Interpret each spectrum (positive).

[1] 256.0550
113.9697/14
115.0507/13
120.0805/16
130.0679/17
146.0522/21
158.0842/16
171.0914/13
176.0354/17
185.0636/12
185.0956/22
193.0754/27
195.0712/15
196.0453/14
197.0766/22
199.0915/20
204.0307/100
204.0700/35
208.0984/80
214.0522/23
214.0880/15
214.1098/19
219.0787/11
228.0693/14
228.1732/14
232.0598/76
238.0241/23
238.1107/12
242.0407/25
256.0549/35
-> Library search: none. Formula: undetermined. By mass alone: 115.0507 C4H7N2O2+. Retention time: 162 s.

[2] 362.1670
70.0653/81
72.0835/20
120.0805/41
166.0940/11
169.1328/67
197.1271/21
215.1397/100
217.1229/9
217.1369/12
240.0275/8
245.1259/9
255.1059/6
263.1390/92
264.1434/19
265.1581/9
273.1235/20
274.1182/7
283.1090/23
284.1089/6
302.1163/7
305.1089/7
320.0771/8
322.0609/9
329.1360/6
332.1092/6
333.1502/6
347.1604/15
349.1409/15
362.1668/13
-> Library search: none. Formula: undetermined. By mass alone: 120.0805 C8H10N+, 70.0653 C4H8N+. Retention time: 162 s.

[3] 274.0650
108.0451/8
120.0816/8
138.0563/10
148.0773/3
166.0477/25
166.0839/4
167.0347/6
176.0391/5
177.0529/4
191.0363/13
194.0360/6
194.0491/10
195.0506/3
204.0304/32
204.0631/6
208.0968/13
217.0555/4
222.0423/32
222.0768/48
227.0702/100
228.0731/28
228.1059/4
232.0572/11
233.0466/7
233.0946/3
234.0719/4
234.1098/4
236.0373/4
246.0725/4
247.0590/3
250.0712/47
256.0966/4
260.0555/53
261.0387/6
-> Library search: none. Formula: undetermined. By mass alone: 120.0816 C8H10N+, 108.0451 C6H6NO+. Retention time: 162 s.

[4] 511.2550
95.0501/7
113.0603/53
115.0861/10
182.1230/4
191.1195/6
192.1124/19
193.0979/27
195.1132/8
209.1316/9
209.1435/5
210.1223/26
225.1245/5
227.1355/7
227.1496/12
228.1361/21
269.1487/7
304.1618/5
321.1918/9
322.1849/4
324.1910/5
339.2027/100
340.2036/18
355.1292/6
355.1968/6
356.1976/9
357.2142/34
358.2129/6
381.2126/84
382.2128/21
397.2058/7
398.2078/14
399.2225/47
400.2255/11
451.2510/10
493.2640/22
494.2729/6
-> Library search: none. Formula: undetermined. Mass differences fit C5H7NO3 to 382.2128. By mass alone: 115.0861 C5H11N2O+, 113.0603 C6H9O2+. Retention time: 163 s.

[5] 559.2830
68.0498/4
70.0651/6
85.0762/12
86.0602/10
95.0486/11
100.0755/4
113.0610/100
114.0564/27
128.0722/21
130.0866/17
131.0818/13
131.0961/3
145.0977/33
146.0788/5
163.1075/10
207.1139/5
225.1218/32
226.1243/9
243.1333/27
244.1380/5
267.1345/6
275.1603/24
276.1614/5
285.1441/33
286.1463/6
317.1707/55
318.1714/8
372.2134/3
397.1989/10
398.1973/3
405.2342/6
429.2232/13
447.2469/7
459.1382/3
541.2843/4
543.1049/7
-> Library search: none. Formula: undetermined. By mass alone: 163.1075 C6H15N2O3+, 145.0977 C6H13N2O2+, 131.0818 C5H11N2O2+, 130.0866 C6H12NO2+, 86.0602 C4H8NO+, 85.0762 C4H9N2+, 70.0651 C4H8N+. Retention time: 163 s.

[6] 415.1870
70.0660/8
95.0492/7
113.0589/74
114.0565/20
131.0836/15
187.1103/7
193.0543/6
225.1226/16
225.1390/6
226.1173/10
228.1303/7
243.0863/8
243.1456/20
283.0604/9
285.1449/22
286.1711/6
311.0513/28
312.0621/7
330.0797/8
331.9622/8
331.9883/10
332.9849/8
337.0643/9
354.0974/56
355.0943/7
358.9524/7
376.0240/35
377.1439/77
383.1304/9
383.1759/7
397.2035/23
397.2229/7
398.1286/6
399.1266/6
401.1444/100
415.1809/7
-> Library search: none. Formula: undetermined. By mass alone: 95.0492 C6H7O+, 70.0660 C4H8N+. Retention time: 163 s.

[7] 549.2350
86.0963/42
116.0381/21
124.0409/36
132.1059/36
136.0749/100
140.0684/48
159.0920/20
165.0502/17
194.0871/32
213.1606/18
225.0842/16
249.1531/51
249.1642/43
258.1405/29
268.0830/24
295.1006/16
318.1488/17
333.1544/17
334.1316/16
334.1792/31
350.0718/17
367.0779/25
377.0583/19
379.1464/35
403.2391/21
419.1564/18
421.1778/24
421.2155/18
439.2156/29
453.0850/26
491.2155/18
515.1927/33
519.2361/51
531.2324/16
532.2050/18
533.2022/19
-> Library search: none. Formula: undetermined. By mass alone: 159.0920 C10H11N2+, 86.0963 C5H12N+. Retention time: 163 s.

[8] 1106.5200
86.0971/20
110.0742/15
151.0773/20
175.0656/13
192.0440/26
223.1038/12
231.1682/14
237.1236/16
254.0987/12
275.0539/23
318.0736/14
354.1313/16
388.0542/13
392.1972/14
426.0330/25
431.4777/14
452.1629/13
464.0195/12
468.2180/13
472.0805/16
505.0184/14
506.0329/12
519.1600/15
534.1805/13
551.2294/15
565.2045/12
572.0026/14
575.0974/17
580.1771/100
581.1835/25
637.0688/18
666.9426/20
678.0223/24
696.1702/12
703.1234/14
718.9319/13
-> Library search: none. Formula: undetermined. By mass alone: 86.0971 C5H12N+. Retention time: 165 s.

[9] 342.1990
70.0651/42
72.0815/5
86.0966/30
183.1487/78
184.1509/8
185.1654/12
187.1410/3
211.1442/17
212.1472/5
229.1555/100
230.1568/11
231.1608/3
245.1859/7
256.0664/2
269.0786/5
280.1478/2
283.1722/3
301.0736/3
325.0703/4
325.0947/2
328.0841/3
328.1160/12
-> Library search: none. Formula: undetermined. By mass alone: 86.0966 C5H12N+, 70.0651 C4H8N+. Retention time: 166 s.

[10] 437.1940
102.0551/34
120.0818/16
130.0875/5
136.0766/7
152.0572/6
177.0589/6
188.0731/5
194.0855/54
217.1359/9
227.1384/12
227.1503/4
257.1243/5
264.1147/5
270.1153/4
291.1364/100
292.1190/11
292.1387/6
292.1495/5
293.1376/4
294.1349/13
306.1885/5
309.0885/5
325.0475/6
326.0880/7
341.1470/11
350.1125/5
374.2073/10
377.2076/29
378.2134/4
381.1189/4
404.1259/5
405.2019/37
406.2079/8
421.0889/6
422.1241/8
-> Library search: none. Formula: undetermined. Mass differences fit C6H10O4 to 291.1364. By mass alone: 136.0766 C8H10NO+, 102.0551 C4H8NO2+. Retention time: 166 s.

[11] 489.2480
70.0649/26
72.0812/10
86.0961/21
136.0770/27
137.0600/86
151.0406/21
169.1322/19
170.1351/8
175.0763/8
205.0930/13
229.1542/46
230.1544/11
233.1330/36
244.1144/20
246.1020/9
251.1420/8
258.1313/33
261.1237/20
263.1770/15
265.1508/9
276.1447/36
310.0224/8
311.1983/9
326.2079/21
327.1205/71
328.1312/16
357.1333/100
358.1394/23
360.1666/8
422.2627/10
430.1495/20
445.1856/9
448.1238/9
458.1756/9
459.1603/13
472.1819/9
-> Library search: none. Formula: undetermined. By mass alone: 86.0961 C5H12N+, 72.0812 C4H10N+, 70.0649 C4H8N+. Retention time: 167 s.

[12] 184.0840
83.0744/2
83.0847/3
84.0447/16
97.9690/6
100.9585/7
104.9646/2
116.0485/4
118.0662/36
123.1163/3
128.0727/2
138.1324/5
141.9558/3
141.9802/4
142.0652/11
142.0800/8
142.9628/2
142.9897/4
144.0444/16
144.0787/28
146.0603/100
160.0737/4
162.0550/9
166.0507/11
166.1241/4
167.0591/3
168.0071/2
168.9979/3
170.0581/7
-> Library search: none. Formula: undetermined. Retention time: 167 s.

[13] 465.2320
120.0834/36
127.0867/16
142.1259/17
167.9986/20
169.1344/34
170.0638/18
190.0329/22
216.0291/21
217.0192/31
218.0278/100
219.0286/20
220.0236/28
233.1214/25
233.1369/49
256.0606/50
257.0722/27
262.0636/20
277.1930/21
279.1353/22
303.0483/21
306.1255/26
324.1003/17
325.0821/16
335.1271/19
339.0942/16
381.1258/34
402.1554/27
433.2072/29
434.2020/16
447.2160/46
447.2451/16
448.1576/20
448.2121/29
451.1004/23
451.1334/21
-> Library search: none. Formula: undetermined. Mass differences fit CH4O to 433.2072. By mass alone: 169.1344 C9H17N2O+, 127.0867 C6H11N2O+. Retention time: 168 s.

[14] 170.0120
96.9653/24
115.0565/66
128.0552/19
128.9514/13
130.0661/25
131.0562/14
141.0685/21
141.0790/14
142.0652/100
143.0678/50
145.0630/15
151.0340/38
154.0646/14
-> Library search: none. Formula: undetermined. Retention time: 168 s.

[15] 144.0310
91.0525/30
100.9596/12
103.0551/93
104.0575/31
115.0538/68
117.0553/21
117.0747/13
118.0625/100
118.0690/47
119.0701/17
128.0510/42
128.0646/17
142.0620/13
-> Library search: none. Formula: undetermined. Retention time: 168 s.

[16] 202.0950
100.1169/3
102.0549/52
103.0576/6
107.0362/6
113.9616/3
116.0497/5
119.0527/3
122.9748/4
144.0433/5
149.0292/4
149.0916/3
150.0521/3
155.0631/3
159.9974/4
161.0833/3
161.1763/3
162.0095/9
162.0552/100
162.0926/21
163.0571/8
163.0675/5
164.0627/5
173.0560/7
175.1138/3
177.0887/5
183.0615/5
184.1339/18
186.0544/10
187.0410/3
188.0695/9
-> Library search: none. Formula: undetermined. By mass alone: 173.0560 C6H9N2O4+. Retention time: 168 s.

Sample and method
Organism or sample type: Lecanicillium psalliotae
Instrument: Xevo TQ MS
Medium: oats
Strain: H35
Dataset: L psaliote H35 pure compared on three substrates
Keywords: Hyperparasite fungi
Accession: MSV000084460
